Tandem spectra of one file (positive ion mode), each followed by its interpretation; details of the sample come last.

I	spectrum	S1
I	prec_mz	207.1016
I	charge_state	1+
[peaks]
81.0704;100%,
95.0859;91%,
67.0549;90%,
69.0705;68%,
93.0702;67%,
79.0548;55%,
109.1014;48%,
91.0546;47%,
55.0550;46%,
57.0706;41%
Fragments with one fitting formula: 95.0859 C7H11+, 93.0702 C7H9+, 81.0704 C6H9+, 69.0705 C5H9+, 67.0549 C5H7+. RT = 0.2 min

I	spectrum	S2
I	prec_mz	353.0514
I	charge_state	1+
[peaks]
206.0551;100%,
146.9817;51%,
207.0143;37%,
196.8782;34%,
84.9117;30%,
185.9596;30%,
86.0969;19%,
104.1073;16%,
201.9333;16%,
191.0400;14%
Fragments with one fitting formula: 104.1073 C5H14NO+, 86.0969 C5H12N+. RT = 0.3 min

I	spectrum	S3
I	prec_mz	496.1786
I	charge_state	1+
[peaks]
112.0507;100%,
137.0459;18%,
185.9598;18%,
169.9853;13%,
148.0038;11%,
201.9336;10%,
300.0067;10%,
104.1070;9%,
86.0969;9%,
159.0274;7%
Fragments with one fitting formula: 112.0507 C4H6N3O+, 104.1070 C5H14NO+, 86.0969 C5H12N+. RT = 0.4 min

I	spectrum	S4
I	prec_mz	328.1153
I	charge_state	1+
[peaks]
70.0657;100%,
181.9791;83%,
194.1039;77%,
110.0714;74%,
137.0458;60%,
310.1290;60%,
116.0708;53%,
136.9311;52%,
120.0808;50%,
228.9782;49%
Fragments: 120.0808 C8H10N+, 116.0708 C5H10NO2+, 70.0657 C4H8N+. Tentative composition C16H19NNaO5+. RT = 0.5 min

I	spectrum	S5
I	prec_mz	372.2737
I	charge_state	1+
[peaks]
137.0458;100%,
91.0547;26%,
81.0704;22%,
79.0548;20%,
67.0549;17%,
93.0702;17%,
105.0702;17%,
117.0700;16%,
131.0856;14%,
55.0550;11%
Main product ions: 105.0702 C8H9+, 93.0702 C7H9+, 91.0547 C7H7+, 81.0704 C6H9+, 79.0548 C6H7+, 67.0549 C5H7+. The ion is C20H38NO5+. RT = 2.6 min.
Chance of each structure for C20H34O5 [M+NH4]+: alprostadil, CCCCCC(O)C=CC1C(O)CC(=O)C1CCCCCCC(=O)O: 23% | Prostaglandin H1, CCCCCC(O)C=CC1C2CC(OO2)C1CCCCCCC(=O)O: 5% | other: 72%

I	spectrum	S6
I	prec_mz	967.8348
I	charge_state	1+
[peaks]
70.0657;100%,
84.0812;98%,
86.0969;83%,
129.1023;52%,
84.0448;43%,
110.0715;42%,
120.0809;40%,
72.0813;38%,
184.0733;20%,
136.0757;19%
Fragments with one fitting formula: 110.0715 C5H8N3+, 86.0969 C5H12N+, 84.0812 C5H10N+, 84.0448 C4H6NO+, 70.0657 C4H8N+. RT = 5.9 min

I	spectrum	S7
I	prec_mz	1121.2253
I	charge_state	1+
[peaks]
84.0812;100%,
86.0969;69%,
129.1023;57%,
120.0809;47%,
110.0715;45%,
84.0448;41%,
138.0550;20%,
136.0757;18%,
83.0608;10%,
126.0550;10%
Fragments with one fitting formula: 120.0809 C8H10N+, 110.0715 C5H8N3+, 86.0969 C5H12N+, 84.0812 C5H10N+, 84.0448 C4H6NO+. RT = 5.9 min

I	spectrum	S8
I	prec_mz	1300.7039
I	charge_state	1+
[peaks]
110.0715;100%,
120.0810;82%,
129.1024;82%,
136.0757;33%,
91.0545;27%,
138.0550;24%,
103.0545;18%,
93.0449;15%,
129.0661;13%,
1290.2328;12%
Fragments with one fitting formula: 120.0810 C8H10N+, 110.0715 C5H8N3+, 103.0545 C8H7+, 93.0449 C5H5N2+, 91.0545 C7H7+. RT = 6.1 min

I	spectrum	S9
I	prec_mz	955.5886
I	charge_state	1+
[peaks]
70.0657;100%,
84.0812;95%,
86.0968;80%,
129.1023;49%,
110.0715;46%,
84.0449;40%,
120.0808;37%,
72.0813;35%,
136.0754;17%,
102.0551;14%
Fragments with one fitting formula: 110.0715 C5H8N3+, 86.0968 C5H12N+, 84.0812 C5H10N+, 84.0449 C4H6NO+, 70.0657 C4H8N+. RT = 6.1 min

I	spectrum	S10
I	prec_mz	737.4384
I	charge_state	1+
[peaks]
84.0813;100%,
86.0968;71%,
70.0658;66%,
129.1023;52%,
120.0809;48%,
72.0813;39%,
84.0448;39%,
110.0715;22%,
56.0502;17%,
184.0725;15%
Fragments with one fitting formula: 120.0809 C8H10N+, 86.0968 C5H12N+, 84.0813 C5H10N+, 72.0813 C4H10N+, 70.0658 C4H8N+. RT = 6.1 min

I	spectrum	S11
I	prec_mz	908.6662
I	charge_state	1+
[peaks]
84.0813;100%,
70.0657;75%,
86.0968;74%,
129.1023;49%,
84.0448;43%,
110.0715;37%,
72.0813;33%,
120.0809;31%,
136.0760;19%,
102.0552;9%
Fragments with one fitting formula: 110.0715 C5H8N3+, 86.0968 C5H12N+, 84.0813 C5H10N+, 84.0448 C4H6NO+, 70.0657 C4H8N+. RT = 6.1 min

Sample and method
Organism or sample type: Mus musculus
MS platform: Q Exactive
Study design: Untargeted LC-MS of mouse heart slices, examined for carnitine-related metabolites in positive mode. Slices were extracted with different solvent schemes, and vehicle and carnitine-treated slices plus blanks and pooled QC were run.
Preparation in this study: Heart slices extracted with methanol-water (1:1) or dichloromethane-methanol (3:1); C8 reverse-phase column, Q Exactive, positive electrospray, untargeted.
Extract: methanol-water (1:1)
Latitude and longitude as deposited: 35.19 N, 97.44 W
Treatment: vehicle
Method: C8 column, positive mode, Q Exactive
Material: heart slices
Title: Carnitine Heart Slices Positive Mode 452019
